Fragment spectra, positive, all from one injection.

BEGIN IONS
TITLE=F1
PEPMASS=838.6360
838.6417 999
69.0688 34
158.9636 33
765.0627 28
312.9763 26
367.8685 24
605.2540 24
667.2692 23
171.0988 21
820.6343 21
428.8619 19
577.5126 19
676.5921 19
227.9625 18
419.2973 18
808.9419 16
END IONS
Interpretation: Tentative composition C46H89NNaO10+. Elutes at 1020 s.

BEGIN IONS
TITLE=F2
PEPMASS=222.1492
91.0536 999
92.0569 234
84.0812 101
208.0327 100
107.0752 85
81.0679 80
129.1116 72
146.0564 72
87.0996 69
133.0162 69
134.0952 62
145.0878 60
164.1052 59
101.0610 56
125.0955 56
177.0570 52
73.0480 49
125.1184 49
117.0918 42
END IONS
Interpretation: Tentative composition C13H20NO2+. Estimated probability 0.77. Elutes at 1501 s.

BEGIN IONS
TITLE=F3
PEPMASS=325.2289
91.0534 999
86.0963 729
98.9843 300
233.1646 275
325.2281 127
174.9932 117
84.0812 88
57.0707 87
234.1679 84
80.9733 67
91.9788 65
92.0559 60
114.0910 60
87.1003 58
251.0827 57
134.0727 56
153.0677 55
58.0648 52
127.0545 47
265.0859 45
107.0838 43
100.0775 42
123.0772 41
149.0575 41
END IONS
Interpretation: Fragment formulas: 233.1646 C14H21N2O+, 114.0910 C6H12NO+, 91.0534 C7H7+, 86.0963 C5H12N+, 84.0812 C5H10N+, 57.0707 C4H9+. [M]+ of C21H29N2O, probably Denatonium, CC[N+](CC)(CC(=O)Nc1c(C)cccc1C)Cc1ccccc1. Likely class: Carboxylic acids and derivatives. Estimated probability 0.87. Elutes at 1239 s.
Structure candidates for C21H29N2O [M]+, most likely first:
- 87% Denatonium, CC[N+](CC)(CC(=O)Nc1c(C)cccc1C)Cc1ccccc1
- 13% something else

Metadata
Species: Nepenthes x ventrata
Instrument: Bruker Daltonics maXis series
Run details: material: pitcher tissue; extract: non-polar (MTBE); time: 0 h; treatment: untreated (no prey); method: diluted 1:10 injection, positive mode
Title: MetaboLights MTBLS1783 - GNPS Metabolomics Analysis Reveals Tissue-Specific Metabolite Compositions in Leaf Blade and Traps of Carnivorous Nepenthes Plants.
